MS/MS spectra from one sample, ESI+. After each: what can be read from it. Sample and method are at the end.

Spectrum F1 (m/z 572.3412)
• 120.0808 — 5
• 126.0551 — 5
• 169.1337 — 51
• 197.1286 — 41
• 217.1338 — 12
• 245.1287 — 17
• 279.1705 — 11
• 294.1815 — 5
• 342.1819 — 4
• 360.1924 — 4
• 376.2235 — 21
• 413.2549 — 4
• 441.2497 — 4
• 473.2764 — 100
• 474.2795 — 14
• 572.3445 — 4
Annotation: Main product ions: 473.2764 C25H37N4O5+, 197.1286 C10H17N2O2+, 169.1337 C9H17N2O+. [M+H]+ of C30H45N5O6; a weak lead is CC(C)CC(NC(=O)C(Cc1ccccc1)NC(=O)C1CCCN1C(=O)C1CCCN1C(=O)C(N)C(C)C)C(=O)O or something close to it. Likely class: Polypeptides. (p = 0.57). RT = 3.6 min.
Candidates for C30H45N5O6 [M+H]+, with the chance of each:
  0.57 CC(C)CC(NC(=O)C(Cc1ccccc1)NC(=O)C1CCCN1C(=O)C1CCCN1C(=O)C(N)C(C)C)C(=O)O
  0.43 none of these

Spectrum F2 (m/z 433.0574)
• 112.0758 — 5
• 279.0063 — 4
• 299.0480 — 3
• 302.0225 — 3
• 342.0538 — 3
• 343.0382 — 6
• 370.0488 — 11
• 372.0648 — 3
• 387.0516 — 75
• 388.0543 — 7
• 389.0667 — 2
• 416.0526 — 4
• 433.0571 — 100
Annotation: Precursor loses CH2O2 to 387.0516. Formula candidates: C11H17N2O16+ (87% of fragment height). Top candidate: [M+H]+ of C11H16N2O16. If C11H17N2O16+: fragments: 387.0516 C10H15N2O14+, 112.0758 C6H10NO+. RT = 3.6 min

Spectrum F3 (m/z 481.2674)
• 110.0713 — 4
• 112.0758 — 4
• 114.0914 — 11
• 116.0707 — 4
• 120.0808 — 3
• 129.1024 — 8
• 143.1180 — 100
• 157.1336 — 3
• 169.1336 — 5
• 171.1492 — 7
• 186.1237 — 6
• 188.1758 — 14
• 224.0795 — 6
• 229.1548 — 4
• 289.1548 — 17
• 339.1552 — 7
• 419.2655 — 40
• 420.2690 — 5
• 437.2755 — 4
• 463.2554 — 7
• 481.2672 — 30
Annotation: Small ions: 143.1180 C7H15N2O+, 129.1024 C6H13N2O+, 114.0914 C6H12NO+. RT = 3.0 min

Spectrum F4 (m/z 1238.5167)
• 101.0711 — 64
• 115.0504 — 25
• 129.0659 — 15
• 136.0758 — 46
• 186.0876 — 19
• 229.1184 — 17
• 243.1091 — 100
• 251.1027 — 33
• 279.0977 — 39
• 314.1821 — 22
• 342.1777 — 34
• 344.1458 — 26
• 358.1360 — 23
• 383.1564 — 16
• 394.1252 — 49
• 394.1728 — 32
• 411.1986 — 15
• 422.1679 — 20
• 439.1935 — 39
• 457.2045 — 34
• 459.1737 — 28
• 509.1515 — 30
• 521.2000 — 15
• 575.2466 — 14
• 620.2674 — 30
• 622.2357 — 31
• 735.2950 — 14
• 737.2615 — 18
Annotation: Small ions: 136.0758 C8H10NO+, 129.0659 C5H9N2O2+, 115.0504 C4H7N2O2+, 101.0711 C4H9N2O+. Often a marker: 136.0758 (tyrosine immonium); isomers are possible. RT = 2.7 min

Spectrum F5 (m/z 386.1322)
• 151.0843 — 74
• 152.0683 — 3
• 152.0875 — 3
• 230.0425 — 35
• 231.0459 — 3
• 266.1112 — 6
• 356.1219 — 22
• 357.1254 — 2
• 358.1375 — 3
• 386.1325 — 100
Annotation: Precursor loses CH2O to 356.1219. [M+Na]+ of C17H21N3O6; best candidate, uncertain: Transvalencin Z, O=CNCCCCC(NC(=O)C1COC(c2ccccc2O)=N1)C(=O)O. Likely class: Carboxylic acids and derivatives. This ion alone may not settle the call. (p = 0.65). RT = 3.6 min

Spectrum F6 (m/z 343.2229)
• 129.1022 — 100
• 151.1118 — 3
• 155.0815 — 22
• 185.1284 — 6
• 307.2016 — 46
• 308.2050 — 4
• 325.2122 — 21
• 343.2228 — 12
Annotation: Precursor loses H2O to 325.2122, 2 H2O to 307.2016. [M+H]+ of C17H30N2O5; a weak lead is CC(C)C=CC(O)C(O)C(O)C(C)C(=O)NC1CCCCNC1=O or something close to it. Likely class: Carboxylic acids and derivatives. (p = 0.52). RT = 3.1 min.
Candidates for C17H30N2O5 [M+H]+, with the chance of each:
  0.40 CC(C)C=CC(O)C(O)C(O)C(C)C(=O)NC1CCCCNC1=O
  0.60 none of these

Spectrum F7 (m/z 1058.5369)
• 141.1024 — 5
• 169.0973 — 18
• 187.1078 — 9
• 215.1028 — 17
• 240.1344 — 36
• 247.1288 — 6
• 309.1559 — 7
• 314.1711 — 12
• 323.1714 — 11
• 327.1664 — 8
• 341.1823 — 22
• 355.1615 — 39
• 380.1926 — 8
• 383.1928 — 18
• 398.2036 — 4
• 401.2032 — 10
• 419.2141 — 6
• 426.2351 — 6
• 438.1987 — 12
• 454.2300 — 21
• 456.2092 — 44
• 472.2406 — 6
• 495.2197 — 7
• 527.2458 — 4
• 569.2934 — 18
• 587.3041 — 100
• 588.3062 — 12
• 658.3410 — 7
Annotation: Small ions: 169.0973 C8H13N2O2+, 141.1024 C7H13N2O+. RT = 2.9 min

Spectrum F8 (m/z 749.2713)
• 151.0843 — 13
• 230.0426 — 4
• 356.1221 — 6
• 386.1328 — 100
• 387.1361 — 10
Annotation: Tentative composition C34H42N6NaO12+. This ion alone may not settle the call. (p = 0.66). RT = 3.6 min

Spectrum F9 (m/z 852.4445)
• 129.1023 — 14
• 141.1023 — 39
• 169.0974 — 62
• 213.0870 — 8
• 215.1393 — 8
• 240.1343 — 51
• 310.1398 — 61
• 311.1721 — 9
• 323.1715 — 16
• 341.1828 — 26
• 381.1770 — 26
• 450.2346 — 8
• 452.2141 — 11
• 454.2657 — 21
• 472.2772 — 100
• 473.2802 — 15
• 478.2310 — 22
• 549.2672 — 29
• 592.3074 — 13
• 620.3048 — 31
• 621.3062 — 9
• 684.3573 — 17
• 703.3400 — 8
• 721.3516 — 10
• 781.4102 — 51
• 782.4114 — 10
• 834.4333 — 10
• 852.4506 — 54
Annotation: Precursor loses H2O to 834.4333. Small ions: 169.0974 C8H13N2O2+, 141.1023 C7H13N2O+, 129.1023 C6H13N2O+. RT = 2.7 min

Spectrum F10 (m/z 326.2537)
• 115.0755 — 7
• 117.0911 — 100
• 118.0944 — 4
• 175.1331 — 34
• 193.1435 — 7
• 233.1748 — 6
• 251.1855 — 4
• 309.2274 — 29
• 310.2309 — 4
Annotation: Precursor loses NH3 to 309.2274. Fragments: 175.1331 C9H19O3+, 117.0911 C6H13O2+. [M+NH4]+ of C15H32O6; a weak lead is PPG (5), CC(O)COC(C)COC(C)COC(C)COC(C)CO or something close to it. Likely class: Organooxygen compounds. (p = 0.56). RT = 3.5 min.
Candidates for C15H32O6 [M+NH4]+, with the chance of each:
  0.33 PPG (5), CC(O)COC(C)COC(C)COC(C)COC(C)CO
  0.22 OCCCOCCCOCCCOCCCOCCCO
  0.06 CC(O)COCC(C)OCC(C)OCC(C)OCC(C)O (in silico)
  0.04 CC(O)COC(C)COCC(C)OCC(C)OCC(C)O
  0.03 CC(O)COCC(C)OC(C)COCC(C)OC(C)CO
  0.32 none of these

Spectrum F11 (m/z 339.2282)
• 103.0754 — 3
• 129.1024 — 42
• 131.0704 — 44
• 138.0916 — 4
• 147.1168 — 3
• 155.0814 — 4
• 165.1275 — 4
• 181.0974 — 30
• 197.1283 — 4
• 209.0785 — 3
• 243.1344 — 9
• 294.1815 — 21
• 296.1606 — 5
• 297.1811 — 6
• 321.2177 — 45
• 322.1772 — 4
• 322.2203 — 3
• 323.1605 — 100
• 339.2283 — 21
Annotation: Precursor loses H2O to 321.2177. Peaks explained: 321.2177 C18H29N2O3+, 131.0704 C6H11O3+, 129.1024 C6H13N2O+. C18H31N2O4+; most likely C18H30N2O4 as [M+H]+. No structure assigned. (p = 0.71). RT = 3.6 min

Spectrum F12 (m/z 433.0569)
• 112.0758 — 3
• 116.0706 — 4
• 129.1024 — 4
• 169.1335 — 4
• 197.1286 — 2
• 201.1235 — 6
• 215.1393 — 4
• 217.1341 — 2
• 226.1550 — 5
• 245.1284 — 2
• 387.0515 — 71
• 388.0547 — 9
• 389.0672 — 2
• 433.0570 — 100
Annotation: Precursor loses CH2O2 to 387.0515. Small ions: 129.1024 C6H13N2O+, 116.0706 C5H10NO2+. Formula candidates: C20H19BrFN2O3+ (85% of fragment height). RT = 2.8 min

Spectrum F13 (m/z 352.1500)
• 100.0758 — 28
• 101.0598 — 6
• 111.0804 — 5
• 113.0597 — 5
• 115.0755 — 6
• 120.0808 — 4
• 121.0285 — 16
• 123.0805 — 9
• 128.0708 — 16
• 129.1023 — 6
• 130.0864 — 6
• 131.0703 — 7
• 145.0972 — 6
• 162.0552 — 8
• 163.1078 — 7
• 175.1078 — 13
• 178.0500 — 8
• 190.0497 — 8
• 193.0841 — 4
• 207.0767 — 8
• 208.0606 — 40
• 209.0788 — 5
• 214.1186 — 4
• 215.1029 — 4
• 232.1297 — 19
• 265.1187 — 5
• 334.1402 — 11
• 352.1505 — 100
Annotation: Precursor loses H2O to 334.1402. Peaks explained: 232.1297 C9H18N3O4+, 208.0606 C10H10NO4+, 175.1078 C7H15N2O3+, 128.0708 C6H10NO2+, 121.0285 C7H5O2+, 100.0758 C5H10NO+. C16H22N3O6+; most likely C16H21N3O6 as [M+H]+. No structure assigned. (p = 0.83). RT = 3.6 min.
Candidates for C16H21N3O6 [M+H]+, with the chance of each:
  0.12 NC(CCCCN(O)C(=O)C1COC(c2ccccc2O)=N1)C(=O)O (in silico)
  0.03 O=C(NC(CCCCNO)C(=O)O)C1COC(c2ccccc2O)=N1 (in silico)
  0.03 NCC(O)CCC(NC(=O)C1COC(c2ccccc2O)=N1)C(=O)O (in silico)
  0.82 none of these

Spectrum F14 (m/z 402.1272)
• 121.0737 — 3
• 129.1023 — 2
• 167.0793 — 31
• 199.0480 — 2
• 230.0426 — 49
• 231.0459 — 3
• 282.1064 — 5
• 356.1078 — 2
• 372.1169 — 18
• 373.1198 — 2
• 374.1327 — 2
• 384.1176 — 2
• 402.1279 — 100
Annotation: Precursor loses CH2O to 372.1169. C17H21N3NaO7+; most likely C17H21N3O7 as [M+Na]+. No structure assigned. This ion alone may not settle the call. (p = 0.82). RT = 3.6 min

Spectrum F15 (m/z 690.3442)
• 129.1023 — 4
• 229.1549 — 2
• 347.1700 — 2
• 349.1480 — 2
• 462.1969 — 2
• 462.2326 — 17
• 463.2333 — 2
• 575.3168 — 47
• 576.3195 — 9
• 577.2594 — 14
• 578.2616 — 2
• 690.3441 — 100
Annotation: Tentative composition C30H49N7NaO10+. (p = 0.58). RT = 2.9 min

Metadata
Organism or sample type: Streptomyces sp.
Mass spectrometer: Q Exactive
Medium: ISP-2 agar
Time: 14 days
Method: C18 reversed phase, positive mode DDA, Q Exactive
Extract: methanol
Material: culture extract
Title: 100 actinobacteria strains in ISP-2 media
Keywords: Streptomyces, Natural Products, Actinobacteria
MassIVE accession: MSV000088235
